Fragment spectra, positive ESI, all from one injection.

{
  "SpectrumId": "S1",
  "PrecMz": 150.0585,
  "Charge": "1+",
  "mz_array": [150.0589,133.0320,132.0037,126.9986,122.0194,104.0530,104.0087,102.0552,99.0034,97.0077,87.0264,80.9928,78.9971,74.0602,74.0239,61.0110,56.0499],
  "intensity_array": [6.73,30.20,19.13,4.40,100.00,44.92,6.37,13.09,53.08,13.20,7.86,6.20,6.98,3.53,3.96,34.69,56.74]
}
Composition C5H12NO2S+; not identified further. Retention 2.3 min.

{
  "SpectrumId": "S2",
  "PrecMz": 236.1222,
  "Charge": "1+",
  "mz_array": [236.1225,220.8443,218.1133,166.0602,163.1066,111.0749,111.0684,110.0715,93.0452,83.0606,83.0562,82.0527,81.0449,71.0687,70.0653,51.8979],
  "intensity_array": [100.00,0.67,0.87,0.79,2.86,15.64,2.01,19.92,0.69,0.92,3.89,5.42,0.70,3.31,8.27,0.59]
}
Likely Cyclo(his-pro), O=C1C(Cc2cnc[nH]2)N=C(O)C2CCCN12 (C11H14N4O2, [M+H]+). Class: Carboxylic acids and derivatives. The selected precursor is its M+1 isotope peak. Estimated probability 0.81. Retention 1.5 min.

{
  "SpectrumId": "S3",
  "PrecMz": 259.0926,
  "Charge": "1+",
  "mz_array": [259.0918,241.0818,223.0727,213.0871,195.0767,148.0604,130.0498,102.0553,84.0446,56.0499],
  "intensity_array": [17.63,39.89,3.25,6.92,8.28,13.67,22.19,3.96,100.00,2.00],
  "ion": ["C10H15N2O6+ (precursor)","C10H13N2O5+ (H2O lost)","","C9H13N2O4+ (CH2O2 lost)","C9H11N2O3+ (CH2O2 + H2O lost)","C5H10NO4+","C5H8NO3+","","C4H6NO+",""]
}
[M+H-H2O]+ of C10H16N2O7; a weak lead is Glu-glu, NC(CCC(=O)O)C(=O)NC(CCC(=O)O)C(=O)O or something close to it. Class: Carboxylic acids and derivatives. Estimated probability 0.54. Retention 3.4 min.
Chance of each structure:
  Glu-glu, NC(CCC(=O)O)C(=O)NC(CCC(=O)O)C(=O)O as [M+H-H2O]+: 54%
  PyroGlu-Glu, O=C(O)CCC(NC(=O)C1CCC(=O)N1)C(=O)O as [M+H]+: 17%
  .gamma.-Glutamyl-L-glutamic Acid, NC(CCC(=O)NC(CCC(=O)O)C(=O)O)C(=O)O as [M+H-H2O]+: 8%
  something else: 21%

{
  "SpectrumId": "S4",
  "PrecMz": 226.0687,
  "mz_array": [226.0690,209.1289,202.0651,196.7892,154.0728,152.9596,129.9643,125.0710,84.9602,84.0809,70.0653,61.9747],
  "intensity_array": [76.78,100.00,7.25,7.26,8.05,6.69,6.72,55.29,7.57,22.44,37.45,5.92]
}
Composition C8H13NNaO5+; not identified further. Another ion of the same compound would help confirm this. Retention 1.6 min.

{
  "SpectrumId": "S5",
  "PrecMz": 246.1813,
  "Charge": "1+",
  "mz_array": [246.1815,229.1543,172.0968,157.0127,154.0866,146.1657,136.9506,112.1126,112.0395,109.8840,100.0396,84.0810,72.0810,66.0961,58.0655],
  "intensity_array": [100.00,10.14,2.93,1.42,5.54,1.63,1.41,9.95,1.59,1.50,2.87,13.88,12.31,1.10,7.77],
  "ion": ["C11H24N3O3+ (precursor)","C11H21N2O3+ (NH3 lost)","C8H14NO3+ (C3H10N2 lost)","","C8H12NO2+ (C3H12N2O lost)","C7H20N3+","","C7H14N+","C5H6NO2+","","C4H6NO2+","C5H10N+","C4H10N+","","C3H8N+"]
}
Likely N8-succinylspermidine, NCCCNCCCCNC(=O)CCC(=O)O (C11H23N3O3, [M+H]+). Class: Carboxylic acids and derivatives. Estimated probability 0.75. Retention 1.3 min.
Chance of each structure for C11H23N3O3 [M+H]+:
  N8-succinylspermidine, NCCCNCCCCNC(=O)CCC(=O)O: 75%
  something else: 25%

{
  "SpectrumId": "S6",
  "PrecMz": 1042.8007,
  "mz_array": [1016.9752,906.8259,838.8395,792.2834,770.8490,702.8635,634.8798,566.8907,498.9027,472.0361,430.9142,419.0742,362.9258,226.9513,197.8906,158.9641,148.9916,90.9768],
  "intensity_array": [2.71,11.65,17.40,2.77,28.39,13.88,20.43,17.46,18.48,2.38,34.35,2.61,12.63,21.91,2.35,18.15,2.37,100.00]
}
Likely salt cluster ion: C15H13O28F3Na15+. Estimated probability 0.73. Retention 1.3 min.

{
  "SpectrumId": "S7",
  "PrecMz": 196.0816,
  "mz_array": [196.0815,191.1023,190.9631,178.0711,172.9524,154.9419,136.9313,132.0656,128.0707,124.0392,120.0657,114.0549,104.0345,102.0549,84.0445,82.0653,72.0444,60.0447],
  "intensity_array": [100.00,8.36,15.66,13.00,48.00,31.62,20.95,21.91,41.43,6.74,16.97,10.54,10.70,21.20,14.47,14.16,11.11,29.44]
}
Best ion formula, uncertain: C6H14NO6+. Retention 1.3 min.

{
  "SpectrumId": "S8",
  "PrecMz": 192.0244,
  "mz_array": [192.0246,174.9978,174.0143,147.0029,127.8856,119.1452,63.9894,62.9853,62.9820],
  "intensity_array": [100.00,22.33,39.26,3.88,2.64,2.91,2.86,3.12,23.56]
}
Neutral losses: NH3 to 174.9978, H2O to 174.0143, C5H7NO3 to 62.9820. Retention 1.4 min.

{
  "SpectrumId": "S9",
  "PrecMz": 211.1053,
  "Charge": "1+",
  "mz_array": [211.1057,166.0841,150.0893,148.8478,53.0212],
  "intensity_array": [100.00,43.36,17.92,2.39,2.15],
  "ion": ["C8H16N2NaO3+ (precursor)","C7H13NNaO2+ (CH3NO lost)","C7H13NNaO+ (CH3NO2 lost)","",""]
}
C8H16N2NaO3+; most likely C8H16N2O3 as [M+Na]+. No structure assigned. Class: Carboxylic acids and derivatives. Estimated probability 0.88. Retention 1.5 min.
Chance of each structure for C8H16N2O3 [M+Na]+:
  N-alpha-acetyllysine, CC(=O)NC(CCCCN)C(=O)O: 27%
  something else: 73%

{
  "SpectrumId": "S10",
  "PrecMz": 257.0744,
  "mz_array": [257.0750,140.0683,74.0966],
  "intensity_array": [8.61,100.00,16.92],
  "ion": ["C8H14N2NaO6+ (precursor)","C5H11NNaO2+","C4H12N+"]
}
Best ion formula, uncertain: C8H14N2NaO6+. Estimated probability 0.55. Retention 1.4 min.

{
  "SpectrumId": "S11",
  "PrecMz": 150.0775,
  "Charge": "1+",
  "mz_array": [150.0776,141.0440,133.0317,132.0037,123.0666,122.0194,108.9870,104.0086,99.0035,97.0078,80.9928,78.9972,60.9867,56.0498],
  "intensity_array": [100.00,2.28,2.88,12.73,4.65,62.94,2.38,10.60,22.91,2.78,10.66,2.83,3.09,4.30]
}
Best ion formula, uncertain: C6H8N5+. Retention 2.9 min.

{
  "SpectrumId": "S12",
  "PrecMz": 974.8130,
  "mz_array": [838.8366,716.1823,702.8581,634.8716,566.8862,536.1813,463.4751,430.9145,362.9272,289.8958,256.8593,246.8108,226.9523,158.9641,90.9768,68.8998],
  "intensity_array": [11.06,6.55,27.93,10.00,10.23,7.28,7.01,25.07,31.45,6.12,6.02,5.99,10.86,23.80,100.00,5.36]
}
Likely salt cluster ion: C14H14O28Na15+. Estimated probability 0.87. Retention 1.2 min.

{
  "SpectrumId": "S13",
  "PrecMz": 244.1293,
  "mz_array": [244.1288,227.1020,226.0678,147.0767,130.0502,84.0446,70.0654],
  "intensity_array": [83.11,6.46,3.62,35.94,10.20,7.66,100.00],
  "ion": ["C10H18N3O4+ (precursor)","","","C5H11N2O3+ (C5H7NO lost)","C5H8NO3+","C4H6NO+","C4H8N+"]
}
Likely Pro-Gln, NC(=O)CCC(NC(=O)C1CCCN1)C(=O)O or a close isomer (C10H17N3O4, [M+H]+). Class: Carboxylic acids and derivatives. Estimated probability 0.84. Retention 1.5 min.
Chance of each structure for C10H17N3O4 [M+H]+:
  Pro-Gln, NC(=O)CCC(NC(=O)C1CCCN1)C(=O)O: 84%
  something else: 16%

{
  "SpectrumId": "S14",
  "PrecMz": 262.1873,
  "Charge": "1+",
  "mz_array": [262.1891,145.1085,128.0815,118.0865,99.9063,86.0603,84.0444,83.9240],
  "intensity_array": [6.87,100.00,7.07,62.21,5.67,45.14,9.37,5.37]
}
Ranked ion formulas (unconfirmed): C10H24N5O3+ 0.70. The first would be C10H23N5O3 as [M+H]+. Under C10H24N5O3+: peaks explained: 145.1085 C5H13N4O+, 128.0815 C5H10N3O+, 118.0865 C5H12NO2+, 86.0603 C4H8NO+, 84.0444 C4H6NO+. Retention 1.5 min.

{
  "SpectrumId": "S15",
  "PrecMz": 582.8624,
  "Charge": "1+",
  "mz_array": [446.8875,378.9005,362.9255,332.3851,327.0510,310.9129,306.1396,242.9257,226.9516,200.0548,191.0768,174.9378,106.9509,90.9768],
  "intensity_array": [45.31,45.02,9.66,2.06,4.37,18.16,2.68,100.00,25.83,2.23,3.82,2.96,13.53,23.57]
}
Likely inorganic or metal-containing ion. Estimated probability 0.80. Retention 1.2 min.

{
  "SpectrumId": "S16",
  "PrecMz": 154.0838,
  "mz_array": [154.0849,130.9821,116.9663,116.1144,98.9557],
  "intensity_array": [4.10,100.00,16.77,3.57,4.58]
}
Composition C6H13NNaO2+; not identified further. Another ion of the same compound would help confirm this. Some main peaks are unassigned, so the spectrum may be mixed. Retention 3.3 min.

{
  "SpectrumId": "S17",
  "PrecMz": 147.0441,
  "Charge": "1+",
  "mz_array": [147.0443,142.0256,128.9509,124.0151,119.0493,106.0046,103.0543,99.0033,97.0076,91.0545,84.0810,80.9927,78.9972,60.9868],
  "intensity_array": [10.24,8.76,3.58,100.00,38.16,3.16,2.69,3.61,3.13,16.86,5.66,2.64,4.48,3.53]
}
Composition C9H7O2+; not identified further. Possibly formed in the source. Some main peaks are unassigned, so the spectrum may be mixed. Retention 2.9 min.

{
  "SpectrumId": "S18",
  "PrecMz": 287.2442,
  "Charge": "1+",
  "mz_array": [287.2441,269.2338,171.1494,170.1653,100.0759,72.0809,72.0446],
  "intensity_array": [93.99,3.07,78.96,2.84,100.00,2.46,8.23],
  "ion": ["C14H31N4O2+ (precursor)","","C9H19N2O+","","C5H10NO+","","C3H6NO+"]
}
Likely N1,N12-Diacetylspermine, CC(=O)NCCCNCCCCNCCCNC(C)=O (C14H30N4O2, [M+H]+). Class: Carboximidic acids and derivatives. Estimated probability 0.73. Retention 1.4 min.
Chance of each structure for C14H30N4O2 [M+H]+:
  N1,N12-Diacetylspermine, CC(=O)NCCCNCCCCNCCCNC(C)=O: 73%
  something else: 27%

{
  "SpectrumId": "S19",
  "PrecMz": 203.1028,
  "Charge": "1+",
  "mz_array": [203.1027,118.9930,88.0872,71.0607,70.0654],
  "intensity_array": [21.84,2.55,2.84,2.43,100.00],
  "ion": ["C8H15N2O4+ (precursor)","","","","C4H8N+"]
}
Best ion formula, uncertain: C8H15N2O4+. Class: Carboxylic acids and derivatives. Estimated probability 0.88. Retention 1.4 min.

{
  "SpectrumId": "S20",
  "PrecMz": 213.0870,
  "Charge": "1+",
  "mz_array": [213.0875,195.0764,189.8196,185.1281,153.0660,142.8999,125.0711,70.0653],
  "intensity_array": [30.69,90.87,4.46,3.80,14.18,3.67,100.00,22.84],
  "ion": ["C9H13N2O4+ (precursor)","C9H11N2O3+ (H2O lost)","","","C7H9N2O2+ (C2H4O2 lost)","","C6H9N2O+ (C3H4O3 lost)","C4H8N+"]
}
[M+H]+ of C9H12N2O4; a weak lead is O=C(O)CC1NC(=O)C2CCCN2C1=O or something close to it. Class: Carboxylic acids and derivatives. Estimated probability 0.57. Retention 4.5 min.
Chance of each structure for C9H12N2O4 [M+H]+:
  O=C(O)CC1NC(=O)C2CCCN2C1=O: 57%
  something else: 43%

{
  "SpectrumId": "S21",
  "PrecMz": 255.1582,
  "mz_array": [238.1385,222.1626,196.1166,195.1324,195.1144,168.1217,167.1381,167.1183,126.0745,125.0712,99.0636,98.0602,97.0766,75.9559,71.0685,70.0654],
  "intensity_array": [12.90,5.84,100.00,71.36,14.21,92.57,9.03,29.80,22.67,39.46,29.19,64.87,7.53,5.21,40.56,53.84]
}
Fragments with one fitting formula: 97.0766 C5H9N2+, 70.0654 C4H8N+. Retention 4.2 min.

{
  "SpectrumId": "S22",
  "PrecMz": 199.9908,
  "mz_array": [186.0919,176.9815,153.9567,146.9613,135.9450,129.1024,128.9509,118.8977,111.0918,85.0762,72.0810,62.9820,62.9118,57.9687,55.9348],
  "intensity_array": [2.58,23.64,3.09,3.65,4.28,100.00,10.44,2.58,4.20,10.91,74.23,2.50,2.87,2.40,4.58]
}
Unassigned. Retention 1.3 min.

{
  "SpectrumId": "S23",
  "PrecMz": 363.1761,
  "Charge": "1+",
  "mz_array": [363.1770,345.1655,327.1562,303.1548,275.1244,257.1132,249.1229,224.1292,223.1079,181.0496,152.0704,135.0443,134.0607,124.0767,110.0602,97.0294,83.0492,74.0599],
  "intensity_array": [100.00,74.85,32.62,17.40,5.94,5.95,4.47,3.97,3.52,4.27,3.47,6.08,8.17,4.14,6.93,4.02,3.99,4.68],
  "ion": ["C15H27N2O8+ (precursor)","C15H25N2O7+ (H2O lost)","C15H23N2O6+ (2 H2O lost)","C13H23N2O6+ (C2H4O2 lost)","C11H19N2O6+ (C4H8O2 lost)","C11H17N2O5+","C13H17N2O3+","C12H18NO3+","","C9H9O4+","C8H10NO2+","C8H7O2+","C8H8NO+","C7H10NO+","C6H8NO+","C5H5O2+","C5H7O+","C3H8NO+"]
}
Best ion formula, uncertain: C15H27N2O8+. This spectrum alone may not be enough to confirm it. Estimated probability 0.64. Retention 4.2 min.

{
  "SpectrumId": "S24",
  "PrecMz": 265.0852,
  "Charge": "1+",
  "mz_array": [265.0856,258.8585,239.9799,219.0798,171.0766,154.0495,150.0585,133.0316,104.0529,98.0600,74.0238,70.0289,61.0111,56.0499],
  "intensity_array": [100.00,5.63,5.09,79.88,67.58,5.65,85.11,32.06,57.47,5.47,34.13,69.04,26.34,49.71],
  "ion": ["C9H17N2O5S+ (precursor)","","","C8H15N2O3S+ (CH2O2 lost)","C7H11N2O3+ (C2H6O2S lost)","C7H8NO3+","C5H12NO2S+","C5H9O2S+","C4H10NS+","C5H8NO+","C2H4NO2+","C3H4NO+","C2H5S+","C3H6N+"]
}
Likely CSCCC(NC(=O)CC(N)C(=O)O)C(=O)O (C9H16N2O5S, [M+H]+). Estimated probability 0.77. Retention 4.2 min.
Chance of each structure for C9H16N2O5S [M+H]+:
  CSCCC(NC(=O)CC(N)C(=O)O)C(=O)O: 77%
  something else: 23%

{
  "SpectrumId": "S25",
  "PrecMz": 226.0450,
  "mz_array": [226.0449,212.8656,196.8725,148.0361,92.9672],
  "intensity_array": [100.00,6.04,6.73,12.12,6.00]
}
Likely inorganic or metal-containing ion. Estimated probability 0.65. Retention 2.9 min.

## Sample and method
Organism or sample type: Camellia sinensis
MS platform: Thermo Q-Exactive Focus
Study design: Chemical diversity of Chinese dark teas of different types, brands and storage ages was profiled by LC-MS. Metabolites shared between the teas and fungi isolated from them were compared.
Material: dark tea leaves
Project: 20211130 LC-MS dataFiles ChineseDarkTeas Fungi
Tags: Chinese dark teas, fungi
Repository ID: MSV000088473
